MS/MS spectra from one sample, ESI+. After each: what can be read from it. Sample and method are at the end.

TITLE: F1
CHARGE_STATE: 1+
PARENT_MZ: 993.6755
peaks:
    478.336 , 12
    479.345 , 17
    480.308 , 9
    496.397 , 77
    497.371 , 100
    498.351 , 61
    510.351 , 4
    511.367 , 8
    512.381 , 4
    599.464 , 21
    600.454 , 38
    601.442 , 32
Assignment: Ion formula probably C48H101N2O14P2+. What was isolated is the M+2 isotope of that ion. Estimated probability 0.88. Observed at 7.6 min.

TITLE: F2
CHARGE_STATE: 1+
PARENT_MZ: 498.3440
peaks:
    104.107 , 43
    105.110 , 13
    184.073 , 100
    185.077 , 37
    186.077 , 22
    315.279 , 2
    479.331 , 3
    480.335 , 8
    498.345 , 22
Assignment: Ion formula probably C24H51NO7P+. What was isolated is the M+2 isotope of that ion. Estimated probability 0.68. Observed at 7.7 min.

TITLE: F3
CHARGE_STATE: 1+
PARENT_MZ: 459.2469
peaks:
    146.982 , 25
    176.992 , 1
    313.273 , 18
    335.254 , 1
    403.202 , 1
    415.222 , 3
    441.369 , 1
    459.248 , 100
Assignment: [M+Na]+ of C21H41O7P; a weak lead is C=COP(=O)(O)OCC(O)COC(=O)CCCCCCCCCCCCCCC or something close to it. Estimated probability 0.51. Observed at 7.7 min.
Assigned peaks: 146.982: C2H5NaO4P+ | 313.273: C19H37O3+ | 415.222: C19H37NaO6P+ | 459.248: precursor
Ranked candidates for C21H41O7P [M+Na]+: C=COP(=O)(O)OCC(O)COC(=O)CCCCCCCCCCCCCCC: 0.25 | CCCCCCCCCCCCCCCC(=O)OCC(O)COP1(=O)OCCO1 (in silico): 0.10 | other: 0.65

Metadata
Acquired on: LTQ Velos ETD
Run type: pooled QC
Method: LC-MS/MS lipidomics positive mode
Dataset: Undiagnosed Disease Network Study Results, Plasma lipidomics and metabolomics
